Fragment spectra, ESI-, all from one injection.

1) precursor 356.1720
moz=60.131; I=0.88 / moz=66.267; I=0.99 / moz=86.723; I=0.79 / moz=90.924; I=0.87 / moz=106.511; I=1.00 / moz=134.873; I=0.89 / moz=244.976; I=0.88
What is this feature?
Ion formula probably C17H26NO7-. A better scan would help confirm this. Much of the strong signal is not assigned to this ion. Retention time: 188 s. Collision energy 77.

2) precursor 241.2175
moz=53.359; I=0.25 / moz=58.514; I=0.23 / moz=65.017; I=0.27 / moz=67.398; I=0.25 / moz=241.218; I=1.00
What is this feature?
The ion is C15H29O2-. A better scan would help confirm this. Much of the strong signal is not assigned to this ion. Retention time: 184 s. Collision energy 77.

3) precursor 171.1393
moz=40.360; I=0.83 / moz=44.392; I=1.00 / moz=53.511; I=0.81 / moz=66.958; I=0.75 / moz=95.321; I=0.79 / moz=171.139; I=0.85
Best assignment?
The ion is C10H19O2-. A better scan would help confirm this. Much of the strong signal is not assigned to this ion. The spectrum may be mixed. Retention time: 185 s. Collision energy 77.

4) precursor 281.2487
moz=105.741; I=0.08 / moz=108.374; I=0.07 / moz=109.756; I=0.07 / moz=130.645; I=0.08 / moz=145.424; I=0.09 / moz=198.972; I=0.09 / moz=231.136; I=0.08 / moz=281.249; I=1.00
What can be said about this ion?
The ion is C18H33O2-. A better scan would help confirm this. Retention time: 185 s. Collision energy 77.

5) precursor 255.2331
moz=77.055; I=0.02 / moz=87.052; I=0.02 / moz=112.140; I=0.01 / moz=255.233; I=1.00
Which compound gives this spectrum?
The ion is C16H31O2-. A better scan would help confirm this. Retention time: 187 s. Collision energy 77.

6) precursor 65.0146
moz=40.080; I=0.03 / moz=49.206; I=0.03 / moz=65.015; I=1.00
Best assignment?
Ion formula probably C3HN2-. A better scan would help confirm this. Retention time: 185 s. Collision energy 77.

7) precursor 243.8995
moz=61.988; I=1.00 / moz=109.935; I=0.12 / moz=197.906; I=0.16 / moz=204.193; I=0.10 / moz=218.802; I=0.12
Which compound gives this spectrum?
Likely inorganic or metal-containing ion. A better scan would help confirm this. Retention time: 188 s. Collision energy 77.

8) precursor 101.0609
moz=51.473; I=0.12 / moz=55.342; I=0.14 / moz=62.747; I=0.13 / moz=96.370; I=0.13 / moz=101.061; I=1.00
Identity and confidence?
Ion formula probably C5H9O2-. A better scan would help confirm this. Retention time: 187 s. Collision energy 77.

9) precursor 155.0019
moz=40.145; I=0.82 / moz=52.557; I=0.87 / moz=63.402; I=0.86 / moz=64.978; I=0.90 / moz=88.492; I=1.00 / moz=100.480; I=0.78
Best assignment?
Ion formula probably C3H7O5S-. A better scan would help confirm this. Much of the strong signal is not assigned to this ion. Retention time: 187 s. Collision energy 77.

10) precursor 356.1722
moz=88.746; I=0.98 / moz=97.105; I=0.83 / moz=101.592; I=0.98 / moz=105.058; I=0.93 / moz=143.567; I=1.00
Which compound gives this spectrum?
Ion formula probably C17H26NO7-. A better scan would help confirm this. Much of the strong signal is not assigned to this ion. Retention time: 184 s. Collision energy 77.

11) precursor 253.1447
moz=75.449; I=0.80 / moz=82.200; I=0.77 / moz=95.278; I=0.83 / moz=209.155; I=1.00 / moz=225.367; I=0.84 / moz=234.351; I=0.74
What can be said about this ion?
The ion is C14H21O4-. A better scan would help confirm this. The spectrum may be mixed. Retention time: 185 s. Collision energy 77.

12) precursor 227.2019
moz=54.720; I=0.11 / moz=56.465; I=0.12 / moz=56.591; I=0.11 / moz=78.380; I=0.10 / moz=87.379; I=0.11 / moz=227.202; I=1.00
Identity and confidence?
The ion is C14H27O2-. A better scan would help confirm this. Retention time: 187 s. Collision energy 77.

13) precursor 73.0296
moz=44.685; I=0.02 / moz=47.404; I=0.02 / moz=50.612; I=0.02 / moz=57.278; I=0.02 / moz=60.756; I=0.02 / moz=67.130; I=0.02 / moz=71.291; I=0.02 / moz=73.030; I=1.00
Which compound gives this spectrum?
The ion is C3H5O2-. A better scan would help confirm this. Retention time: 185 s. Collision energy 77.

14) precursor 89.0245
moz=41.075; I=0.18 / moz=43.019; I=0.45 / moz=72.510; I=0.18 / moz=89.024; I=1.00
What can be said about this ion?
The ion is C3H5O3-. A better scan would help confirm this. Retention time: 187 s. Collision energy 77.
Annotated peaks: 43.019: C2H3O- (loss of CH2O2) | 89.024: precursor

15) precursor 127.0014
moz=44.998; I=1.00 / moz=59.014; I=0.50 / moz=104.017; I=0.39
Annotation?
Likely salt cluster ion: C3H4O4Na-. Retention time: 184 s. Collision energy 77.

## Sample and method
Instrument: Thermo Orbitrap Exploris 240
Run type: blank
Sample: material: Bacterial cells
Study: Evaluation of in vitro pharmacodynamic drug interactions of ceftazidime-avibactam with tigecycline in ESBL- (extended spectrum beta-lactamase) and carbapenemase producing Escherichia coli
